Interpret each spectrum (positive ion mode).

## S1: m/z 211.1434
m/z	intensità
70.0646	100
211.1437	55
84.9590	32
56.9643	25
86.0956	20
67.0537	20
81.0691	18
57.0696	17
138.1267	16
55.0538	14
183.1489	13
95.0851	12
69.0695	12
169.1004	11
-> Losses from the precursor: CO to 183.1489. Likely Cyclo(proline-leucine), CC(C)CC1NC(=O)C2CCCN2C1=O or a close isomer (C11H18N2O2, [M+H]+). Elutes at 24 s.
Ranked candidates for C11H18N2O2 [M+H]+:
- Cyclo(proline-leucine), CC(C)CC1NC(=O)C2CCCN2C1=O, p=0.37
- not listed, p=0.63

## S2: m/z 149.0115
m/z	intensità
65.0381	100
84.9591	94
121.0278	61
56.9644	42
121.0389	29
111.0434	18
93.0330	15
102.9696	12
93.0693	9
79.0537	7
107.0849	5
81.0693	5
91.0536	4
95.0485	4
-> Losses from the precursor: C2H6O to 102.9696. Formula: undetermined. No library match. Elutes at 15 s.

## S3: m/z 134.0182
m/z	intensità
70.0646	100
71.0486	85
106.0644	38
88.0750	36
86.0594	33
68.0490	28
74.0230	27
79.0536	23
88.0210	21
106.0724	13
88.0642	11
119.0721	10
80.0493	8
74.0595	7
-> Formula: undetermined. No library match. Elutes at 61 s.

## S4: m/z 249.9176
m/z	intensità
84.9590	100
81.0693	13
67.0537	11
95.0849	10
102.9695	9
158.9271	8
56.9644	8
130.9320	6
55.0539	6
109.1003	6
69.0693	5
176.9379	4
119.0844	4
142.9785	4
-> Formula: undetermined. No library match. Elutes at 23 s.

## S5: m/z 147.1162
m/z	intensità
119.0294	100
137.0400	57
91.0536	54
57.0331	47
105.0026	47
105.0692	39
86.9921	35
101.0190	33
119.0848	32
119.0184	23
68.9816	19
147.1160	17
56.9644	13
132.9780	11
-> Losses from the precursor: C2H4 to 119.0848, C3H6 to 105.0692, C4H8 to 91.0536. Peaks explained: 105.0692 C8H9+, 91.0536 C7H7+. Composition C11H15+; not identified further. Some main peaks are unassigned, so the spectrum may be mixed. Elutes at 47 s.

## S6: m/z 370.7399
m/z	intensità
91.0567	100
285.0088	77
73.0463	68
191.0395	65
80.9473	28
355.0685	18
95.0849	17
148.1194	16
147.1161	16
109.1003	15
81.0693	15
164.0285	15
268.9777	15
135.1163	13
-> Small ions: 147.1161 C11H15+, 135.1163 C10H15+, 109.1003 C8H13+, 95.0849 C7H11+, 81.0693 C6H9+. Formula: undetermined. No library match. Elutes at 61 s.

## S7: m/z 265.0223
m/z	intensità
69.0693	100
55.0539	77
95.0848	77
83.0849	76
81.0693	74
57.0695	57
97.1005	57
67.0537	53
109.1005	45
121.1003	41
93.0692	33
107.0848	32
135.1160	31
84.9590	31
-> Losses from the precursor: C6H12O6 to 84.9590. Small ions: 57.0695 C4H9+, 55.0539 C4H7+. Candidate ion formulas, none certain: C9H14ClN2OS2+, score 0.19. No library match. Elutes at 34 s.

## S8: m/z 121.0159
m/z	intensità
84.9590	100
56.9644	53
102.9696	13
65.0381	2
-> Likely calcium adduct ion: CaC2H9O3+. Elutes at 16 s.

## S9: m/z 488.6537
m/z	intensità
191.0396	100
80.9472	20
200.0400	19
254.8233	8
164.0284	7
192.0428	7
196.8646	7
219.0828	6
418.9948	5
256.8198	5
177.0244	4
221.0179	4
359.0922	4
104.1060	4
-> Likely inorganic or metal-containing ion. This scan alone may not settle the call. Elutes at 60 s.

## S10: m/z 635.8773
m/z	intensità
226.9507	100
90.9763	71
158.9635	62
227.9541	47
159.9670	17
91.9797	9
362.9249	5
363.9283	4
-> Likely inorganic or metal-containing ion. Elutes at 54 s.

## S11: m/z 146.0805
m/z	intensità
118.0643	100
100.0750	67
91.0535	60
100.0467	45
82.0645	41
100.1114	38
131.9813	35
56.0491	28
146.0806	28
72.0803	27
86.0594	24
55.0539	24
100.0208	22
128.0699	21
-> Losses from the precursor: CH2O2 to 100.0750, C2H4O2 to 86.0594, CH2O2 + H2O to 82.0645, C2H2O3 to 72.0803. Composition C6H12NO3+; not identified further. This scan alone may not settle the call. Elutes at 44 s.

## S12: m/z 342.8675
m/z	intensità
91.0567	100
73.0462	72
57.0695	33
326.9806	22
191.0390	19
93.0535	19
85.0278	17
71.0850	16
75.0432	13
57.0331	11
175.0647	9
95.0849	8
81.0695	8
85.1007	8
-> Likely inorganic or metal-containing ion. This scan alone may not settle the call. Elutes at 62 s.

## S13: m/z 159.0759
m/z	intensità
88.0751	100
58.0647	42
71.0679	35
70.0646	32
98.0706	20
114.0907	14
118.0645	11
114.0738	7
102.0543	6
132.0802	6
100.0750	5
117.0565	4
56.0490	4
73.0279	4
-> Fragment formulas: 88.0751 C4H10NO+, 70.0646 C4H8N+, 58.0647 C3H8N+. Ion C6H11N2O3+, likely [M+H]+ of C6H10N2O3; structure open. Elutes at 65 s.
Ranked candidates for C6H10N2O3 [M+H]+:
- 1-(Hydroxymethyl)-5,5-dimethylhydantoin, CC1(C)C(=O)NC(=O)N1CO, p=0.24
- not listed, p=0.76

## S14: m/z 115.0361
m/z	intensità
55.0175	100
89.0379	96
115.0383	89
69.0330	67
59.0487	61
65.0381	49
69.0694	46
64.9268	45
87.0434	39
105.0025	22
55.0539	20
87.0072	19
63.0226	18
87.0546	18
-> Small ions: 59.0487 C3H7O+. Formula: undetermined. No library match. Elutes at 27 s.

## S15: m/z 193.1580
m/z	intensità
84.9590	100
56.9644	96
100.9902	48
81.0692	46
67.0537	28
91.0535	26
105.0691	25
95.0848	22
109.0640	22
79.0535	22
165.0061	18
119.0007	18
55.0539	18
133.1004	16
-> Fragments: 109.0640 C7H9O+, 105.0691 C8H9+, 95.0848 C7H11+, 91.0535 C7H7+, 81.0692 C6H9+, 67.0537 C5H7+. Composition C13H21O+; not identified further. Some main peaks are unassigned, so the spectrum may be mixed. Elutes at 38 s.

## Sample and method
Sample origin: Homo sapiens
MS platform: Orbitrap Fusion Lumos
Study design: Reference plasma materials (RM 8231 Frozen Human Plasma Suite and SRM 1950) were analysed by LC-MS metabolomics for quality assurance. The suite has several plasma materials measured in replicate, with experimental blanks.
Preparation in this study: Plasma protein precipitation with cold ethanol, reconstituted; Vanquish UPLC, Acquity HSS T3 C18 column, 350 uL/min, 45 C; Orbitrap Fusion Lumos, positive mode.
Method: C18 HSS T3, positive mode
Extract: cold ethanol protein precipitation
Material: plasma (NIST SRM 1950)
Title: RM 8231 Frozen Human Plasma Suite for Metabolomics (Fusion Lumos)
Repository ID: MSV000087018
